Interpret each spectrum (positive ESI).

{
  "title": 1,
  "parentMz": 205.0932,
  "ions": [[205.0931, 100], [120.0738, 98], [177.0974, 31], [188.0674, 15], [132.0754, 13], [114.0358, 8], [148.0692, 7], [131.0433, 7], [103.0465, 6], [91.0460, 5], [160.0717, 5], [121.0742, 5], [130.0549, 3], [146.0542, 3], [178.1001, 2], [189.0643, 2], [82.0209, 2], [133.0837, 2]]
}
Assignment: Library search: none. Formula: undetermined. Losses from the precursor: NH3 to 188.0674, CO to 177.0974. tR 78 s.

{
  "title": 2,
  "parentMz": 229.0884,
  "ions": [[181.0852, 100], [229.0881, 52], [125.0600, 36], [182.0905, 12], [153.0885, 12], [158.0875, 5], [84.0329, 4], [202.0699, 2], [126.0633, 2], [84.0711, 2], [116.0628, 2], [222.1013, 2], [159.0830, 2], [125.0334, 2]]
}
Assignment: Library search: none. Tentative formulas, best first: C11H17O3S+, score 0.12. Losses from the precursor: CH4S to 181.0852. Fragments with one fitting formula: 125.0600 C7H9O2+. tR 107 s.

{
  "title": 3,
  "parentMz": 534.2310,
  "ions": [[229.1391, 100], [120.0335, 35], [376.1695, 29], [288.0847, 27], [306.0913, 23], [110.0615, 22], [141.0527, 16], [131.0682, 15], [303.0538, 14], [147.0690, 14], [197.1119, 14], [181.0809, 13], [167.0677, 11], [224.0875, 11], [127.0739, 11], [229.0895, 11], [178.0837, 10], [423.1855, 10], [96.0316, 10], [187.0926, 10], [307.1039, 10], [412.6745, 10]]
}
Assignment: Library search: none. Formula: undetermined. tR 109 s.

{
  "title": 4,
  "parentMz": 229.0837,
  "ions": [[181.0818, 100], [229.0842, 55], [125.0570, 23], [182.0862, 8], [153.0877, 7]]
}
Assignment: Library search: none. Tentative formulas, best first: C12H14NaO3+, score 0.08. tR 109 s.

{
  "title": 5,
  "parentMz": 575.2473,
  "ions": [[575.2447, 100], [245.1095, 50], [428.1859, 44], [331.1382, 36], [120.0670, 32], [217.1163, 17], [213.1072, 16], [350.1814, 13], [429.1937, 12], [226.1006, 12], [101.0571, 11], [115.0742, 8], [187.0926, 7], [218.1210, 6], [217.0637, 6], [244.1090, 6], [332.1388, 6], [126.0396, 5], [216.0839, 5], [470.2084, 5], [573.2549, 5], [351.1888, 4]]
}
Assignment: Best ion formula, uncertain: C29H36N4NaO7+. Another ion of the same compound would help confirm this. (p = 0.73). tR 109 s.
Fragment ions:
m/z 115.0742 C6H11O2+
m/z 120.0670 C7H8N2+•
m/z 126.0396 C2H8NO5+
m/z 187.0926 C7H16NaO4+
m/z 213.1072 C6H17N2O6+
m/z 216.0839 C7H15NNaO5+
m/z 217.0637 C16H9O+
m/z 350.1814 C19H25N3NaO2+
m/z 428.1859 C27H26NO4+
m/z 470.2084 C28H28N3O4+
m/z 575.2447 precursor

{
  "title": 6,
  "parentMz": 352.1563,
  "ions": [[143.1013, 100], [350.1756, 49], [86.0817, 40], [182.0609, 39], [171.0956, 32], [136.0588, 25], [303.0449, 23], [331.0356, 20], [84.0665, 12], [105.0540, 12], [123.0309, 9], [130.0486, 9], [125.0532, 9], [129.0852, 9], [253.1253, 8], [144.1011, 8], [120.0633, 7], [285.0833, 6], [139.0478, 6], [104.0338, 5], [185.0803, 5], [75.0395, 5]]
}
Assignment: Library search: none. Formula: undetermined. Fragments with one fitting formula: 105.0540 C4H9O3+, 104.0338 C3H6NO3+. tR 111 s.

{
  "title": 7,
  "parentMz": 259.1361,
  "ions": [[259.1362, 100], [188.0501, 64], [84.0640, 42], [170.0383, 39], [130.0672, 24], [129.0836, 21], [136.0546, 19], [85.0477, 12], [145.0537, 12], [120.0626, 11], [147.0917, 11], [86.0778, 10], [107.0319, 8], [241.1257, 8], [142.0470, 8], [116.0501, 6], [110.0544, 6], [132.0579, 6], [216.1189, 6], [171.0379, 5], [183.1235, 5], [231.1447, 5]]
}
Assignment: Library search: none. Formula: undetermined. Losses from the precursor: H2O to 241.1257. tR 113 s.

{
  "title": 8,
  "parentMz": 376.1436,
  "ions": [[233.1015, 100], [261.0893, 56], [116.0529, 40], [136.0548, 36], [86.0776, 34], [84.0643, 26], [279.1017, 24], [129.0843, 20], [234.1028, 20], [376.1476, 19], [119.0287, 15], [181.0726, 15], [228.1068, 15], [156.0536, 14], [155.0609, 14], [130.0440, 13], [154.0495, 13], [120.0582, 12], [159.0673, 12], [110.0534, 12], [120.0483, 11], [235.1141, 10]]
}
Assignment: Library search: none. Formula: undetermined. tR 114 s.

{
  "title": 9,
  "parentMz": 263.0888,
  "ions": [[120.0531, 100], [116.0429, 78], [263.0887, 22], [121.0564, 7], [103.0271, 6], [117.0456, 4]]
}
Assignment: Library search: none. Formula: undetermined. tR 120 s.

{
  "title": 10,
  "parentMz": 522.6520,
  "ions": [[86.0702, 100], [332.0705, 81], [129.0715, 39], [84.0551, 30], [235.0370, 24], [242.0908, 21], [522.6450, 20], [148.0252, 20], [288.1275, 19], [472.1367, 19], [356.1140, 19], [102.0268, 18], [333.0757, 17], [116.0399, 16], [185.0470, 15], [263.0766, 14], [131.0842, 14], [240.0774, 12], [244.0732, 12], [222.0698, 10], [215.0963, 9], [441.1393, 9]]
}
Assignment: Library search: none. Formula: undetermined. Fragments with one fitting formula: 86.0702 C3H8N3+. tR 123 s.

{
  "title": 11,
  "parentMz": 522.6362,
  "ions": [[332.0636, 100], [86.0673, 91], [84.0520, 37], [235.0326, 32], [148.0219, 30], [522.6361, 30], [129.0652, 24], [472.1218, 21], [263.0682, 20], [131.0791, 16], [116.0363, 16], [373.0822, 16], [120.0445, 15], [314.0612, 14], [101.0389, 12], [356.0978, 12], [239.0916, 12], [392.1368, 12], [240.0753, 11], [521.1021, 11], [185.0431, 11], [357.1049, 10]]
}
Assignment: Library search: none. Formula: undetermined. Fragments with one fitting formula: 129.0652 C5H9N2O2+, 101.0389 C8H5+. tR 125 s.

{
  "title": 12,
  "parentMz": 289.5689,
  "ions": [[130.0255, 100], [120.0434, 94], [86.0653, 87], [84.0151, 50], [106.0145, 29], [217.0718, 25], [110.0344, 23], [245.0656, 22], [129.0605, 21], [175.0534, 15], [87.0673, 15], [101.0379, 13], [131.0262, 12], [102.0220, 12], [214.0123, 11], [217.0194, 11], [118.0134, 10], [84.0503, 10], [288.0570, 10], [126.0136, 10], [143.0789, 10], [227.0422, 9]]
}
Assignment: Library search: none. Formula: undetermined. tR 127 s.

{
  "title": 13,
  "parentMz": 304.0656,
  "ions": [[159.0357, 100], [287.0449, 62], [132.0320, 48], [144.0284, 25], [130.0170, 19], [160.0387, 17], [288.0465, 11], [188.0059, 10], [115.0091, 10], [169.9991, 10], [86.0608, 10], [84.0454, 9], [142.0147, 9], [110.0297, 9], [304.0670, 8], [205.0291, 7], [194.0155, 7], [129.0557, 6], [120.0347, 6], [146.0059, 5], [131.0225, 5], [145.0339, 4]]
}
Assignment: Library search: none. Formula: undetermined. Fragments with one fitting formula: 86.0608 C4H8NO+, 84.0454 C4H6NO+. tR 132 s.

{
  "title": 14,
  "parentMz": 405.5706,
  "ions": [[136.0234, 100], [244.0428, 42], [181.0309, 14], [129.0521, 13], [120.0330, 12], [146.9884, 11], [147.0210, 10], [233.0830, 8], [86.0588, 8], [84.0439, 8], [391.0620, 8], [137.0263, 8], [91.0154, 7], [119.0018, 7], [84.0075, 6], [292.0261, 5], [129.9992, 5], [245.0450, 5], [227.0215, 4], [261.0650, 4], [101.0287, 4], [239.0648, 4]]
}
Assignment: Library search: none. Formula: undetermined. Fragments with one fitting formula: 86.0588 C4H8NO+, 84.0439 C4H6NO+, 84.0075 C3H2NO2+. tR 134 s.

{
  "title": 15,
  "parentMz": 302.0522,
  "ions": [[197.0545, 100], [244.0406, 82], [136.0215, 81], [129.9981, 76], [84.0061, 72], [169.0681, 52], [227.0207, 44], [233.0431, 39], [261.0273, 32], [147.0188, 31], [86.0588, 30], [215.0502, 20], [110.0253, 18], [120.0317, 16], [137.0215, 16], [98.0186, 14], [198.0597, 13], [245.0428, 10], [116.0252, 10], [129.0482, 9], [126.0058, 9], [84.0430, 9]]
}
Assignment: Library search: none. Formula: undetermined. Losses from the precursor: C2H5NO2 to 227.0207. Fragments with one fitting formula: 86.0588 C4H8NO+. tR 135 s.

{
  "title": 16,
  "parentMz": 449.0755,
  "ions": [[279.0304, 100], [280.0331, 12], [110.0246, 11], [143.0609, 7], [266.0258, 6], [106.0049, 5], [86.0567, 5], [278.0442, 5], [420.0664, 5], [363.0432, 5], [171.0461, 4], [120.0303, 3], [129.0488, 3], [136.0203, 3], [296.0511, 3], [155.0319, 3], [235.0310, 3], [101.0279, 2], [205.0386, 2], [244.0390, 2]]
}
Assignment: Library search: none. Tentative formulas, best first: C18H17N4O8S+, score 0.12. Fragments with one fitting formula: 110.0246 C5H4NO2+. tR 136 s.

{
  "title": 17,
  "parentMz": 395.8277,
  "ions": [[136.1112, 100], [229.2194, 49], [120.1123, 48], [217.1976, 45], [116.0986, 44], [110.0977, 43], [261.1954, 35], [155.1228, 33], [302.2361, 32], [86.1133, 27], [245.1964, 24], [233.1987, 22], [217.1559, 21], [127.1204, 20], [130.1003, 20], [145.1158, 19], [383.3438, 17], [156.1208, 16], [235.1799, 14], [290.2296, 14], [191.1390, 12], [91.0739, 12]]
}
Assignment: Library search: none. Formula: undetermined. Fragments with one fitting formula: 136.1112 C9H14N+, 120.1123 C4H14N3O+, 91.0739 C4H11O2+. tR 165 s.

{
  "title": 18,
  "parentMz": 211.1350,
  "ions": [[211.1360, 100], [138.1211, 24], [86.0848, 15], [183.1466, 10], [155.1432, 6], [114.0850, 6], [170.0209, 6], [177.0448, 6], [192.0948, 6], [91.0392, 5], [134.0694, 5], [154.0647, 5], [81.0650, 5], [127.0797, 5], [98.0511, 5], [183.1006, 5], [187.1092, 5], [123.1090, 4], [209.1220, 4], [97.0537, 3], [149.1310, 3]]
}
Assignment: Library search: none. Formula: undetermined. Fragments with one fitting formula: 91.0392 C3H7O3+. tR 190 s.

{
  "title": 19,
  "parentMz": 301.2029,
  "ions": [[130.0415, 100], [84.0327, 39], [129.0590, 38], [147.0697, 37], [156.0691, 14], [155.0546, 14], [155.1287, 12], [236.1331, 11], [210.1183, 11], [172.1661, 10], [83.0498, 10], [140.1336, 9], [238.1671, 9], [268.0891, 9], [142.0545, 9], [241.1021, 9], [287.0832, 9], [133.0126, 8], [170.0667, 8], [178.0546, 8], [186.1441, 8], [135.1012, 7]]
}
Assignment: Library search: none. Formula: undetermined. Fragments with one fitting formula: 135.1012 C6H15O3+, 83.0498 C5H7O+. tR 195 s.

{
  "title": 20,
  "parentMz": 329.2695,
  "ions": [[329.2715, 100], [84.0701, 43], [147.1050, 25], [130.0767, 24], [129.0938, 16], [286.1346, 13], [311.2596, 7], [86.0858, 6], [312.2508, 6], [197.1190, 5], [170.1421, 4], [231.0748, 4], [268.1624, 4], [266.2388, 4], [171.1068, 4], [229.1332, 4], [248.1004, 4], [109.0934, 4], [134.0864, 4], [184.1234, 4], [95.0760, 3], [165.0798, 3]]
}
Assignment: Best ion formula, uncertain: C20H33N4+. Another ion of the same compound would help confirm this. tR 196 s.

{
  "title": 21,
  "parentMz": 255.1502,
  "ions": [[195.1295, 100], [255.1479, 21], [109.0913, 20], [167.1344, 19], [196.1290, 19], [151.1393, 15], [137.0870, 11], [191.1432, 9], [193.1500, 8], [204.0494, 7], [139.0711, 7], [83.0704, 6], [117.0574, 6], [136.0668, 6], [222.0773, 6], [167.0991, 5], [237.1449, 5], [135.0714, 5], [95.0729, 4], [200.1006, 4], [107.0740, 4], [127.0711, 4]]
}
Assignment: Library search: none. Formula: undetermined. Losses from the precursor: C2H4O2 to 195.1295, C6H10O4 to 109.0913. tR 203 s.

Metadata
Study organism: Homo sapiens
Mass spectrometer: maXis
Run details: setting: aerobic; medium: tryptic soy broth; extract: SPE, 100% methanol elution; method: C18 reverse phase, positive ESI, maXis Impact HD; strain: Streptococcus vestibularis F0396; material: culture supernatant
Title: HMP cultures full set
Repository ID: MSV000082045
